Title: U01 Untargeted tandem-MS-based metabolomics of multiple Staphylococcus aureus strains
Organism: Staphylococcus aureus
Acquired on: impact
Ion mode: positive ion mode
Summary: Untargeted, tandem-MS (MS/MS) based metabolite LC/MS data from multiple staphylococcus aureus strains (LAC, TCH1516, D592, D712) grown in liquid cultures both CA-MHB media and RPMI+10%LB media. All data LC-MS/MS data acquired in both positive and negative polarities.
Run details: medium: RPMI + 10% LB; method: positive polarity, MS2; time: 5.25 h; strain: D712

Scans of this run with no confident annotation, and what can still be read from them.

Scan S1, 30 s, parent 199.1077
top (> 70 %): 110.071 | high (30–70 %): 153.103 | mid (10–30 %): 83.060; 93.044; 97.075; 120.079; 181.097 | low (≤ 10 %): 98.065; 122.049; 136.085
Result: Best ion formula, uncertain: C9H15N2O3+. A better scan would help confirm this.

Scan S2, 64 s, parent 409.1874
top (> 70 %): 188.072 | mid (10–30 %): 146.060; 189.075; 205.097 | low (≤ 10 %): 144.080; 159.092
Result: Composition C22H25N4O4+; not identified further.

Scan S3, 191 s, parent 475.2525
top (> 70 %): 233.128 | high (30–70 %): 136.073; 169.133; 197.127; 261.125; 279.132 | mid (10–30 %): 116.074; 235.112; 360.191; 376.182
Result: Likely formula C24H34N4O6 ([M+H]+, ion C24H35N4O6+). A better scan would help confirm this.
Annotated peaks: 169.133: C9H17N2O+; 197.127: C10H17N2O2+; 233.128: C13H17N2O2+; 235.112: C17H15O+; 261.125: C19H17O+; 279.132: C14H19N2O4+; 360.191: C19H26N3O4+
Ranked candidates for C24H34N4O6 [M+H]+: CC(C)C(N)C(=O)N1CCCC1C(=O)NC(Cc1ccc(O)cc1)C(=O)N1CCCC1C(=O)O (in silico), p=0.15; none of these, p=0.85

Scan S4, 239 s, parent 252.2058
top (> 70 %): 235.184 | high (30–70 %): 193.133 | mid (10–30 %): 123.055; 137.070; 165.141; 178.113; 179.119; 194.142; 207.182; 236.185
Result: Precursor loses C3H9N to 193.133. Formula: undetermined. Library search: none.

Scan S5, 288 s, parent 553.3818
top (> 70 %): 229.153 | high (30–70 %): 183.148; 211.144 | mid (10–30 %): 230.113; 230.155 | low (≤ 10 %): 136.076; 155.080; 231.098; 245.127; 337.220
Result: Likely formula C28H49N5O6 ([M+H]+, ion C28H50N5O6+). What was isolated is the M+1 isotope of that ion.

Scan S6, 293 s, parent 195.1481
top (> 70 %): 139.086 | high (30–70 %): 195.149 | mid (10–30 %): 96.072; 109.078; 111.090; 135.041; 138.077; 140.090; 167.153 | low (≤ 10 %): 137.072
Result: Best ion formula, uncertain: C11H19N2O+.
Annotated peaks: 139.086: C7H11N2O+ (C4H8 lost); 167.153: C10H19N2+ (CO lost); 195.149: precursor

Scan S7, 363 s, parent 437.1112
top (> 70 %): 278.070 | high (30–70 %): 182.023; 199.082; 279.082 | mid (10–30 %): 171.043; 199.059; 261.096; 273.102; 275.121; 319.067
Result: [M+Na]+ of C21H22N2O5S; best candidate, uncertain: nafcillin, CCOc1ccc2ccccc2c1C(O)=NC1C(=O)N2C1SC(C)(C)C2C(=O)O. A better scan would help confirm this.
Annotated peaks: 199.082: C10H12N2NaO+; 275.121: C15H19N2OS+; 319.067: C16H12N2NaO4+
Ranked candidates for C21H22N2O5S [M+Na]+: nafcillin, CCOc1ccc2ccccc2c1C(O)=NC1C(=O)N2C1SC(C)(C)C2C(=O)O, p=0.57; CCOc1ccc2ccccc2c1NC(=O)C1C(=O)N2C1SC(C)(C)C2C(=O)O, p=0.12; none of these, p=0.31

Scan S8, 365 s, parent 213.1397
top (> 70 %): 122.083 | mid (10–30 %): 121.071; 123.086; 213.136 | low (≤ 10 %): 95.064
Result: Candidate ion formulas, none certain: C14H17N2+ (25% of fragment height). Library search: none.

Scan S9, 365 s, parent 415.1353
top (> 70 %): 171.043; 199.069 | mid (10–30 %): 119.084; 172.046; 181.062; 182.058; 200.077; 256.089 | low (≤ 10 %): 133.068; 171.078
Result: [M+H]+ of C21H22N2O5S; a weak lead is nafcillin, CCOc1ccc2ccccc2c1C(O)=NC1C(=O)N2C1SC(C)(C)C2C(=O)O or something close to it. A better scan would help confirm this.
Annotated peaks: 119.084: C9H11+; 133.068: C6H13OS+; 199.069: C8H11N2O4+
Ranked candidates for C21H22N2O5S [M+H]+: nafcillin, CCOc1ccc2ccccc2c1C(O)=NC1C(=O)N2C1SC(C)(C)C2C(=O)O, p=0.20; CCOc1ccc2ccccc2c1NC(=O)C1C(=O)N2C1SC(C)(C)C2C(=O)O, p=0.09; none of these, p=0.71

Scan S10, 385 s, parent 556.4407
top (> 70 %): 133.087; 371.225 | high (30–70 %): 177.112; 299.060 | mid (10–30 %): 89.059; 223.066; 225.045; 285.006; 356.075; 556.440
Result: Likely formula C28H58O9 ([M+NH4]+, ion C28H62NO9+).
Annotated peaks: 89.059: C4H9O2+; 133.087: C6H13O3+; 177.112: C8H17O4+; 371.225: C16H35O9+; 556.440: precursor
Ranked candidates for C28H58O9 [M+NH4]+: Octaethylene glycol monododecyl ether, CCCCCCCCCCCCOCCOCCOCCOCCOCCOCCOCCOCCO, p=0.49; none of these, p=0.51
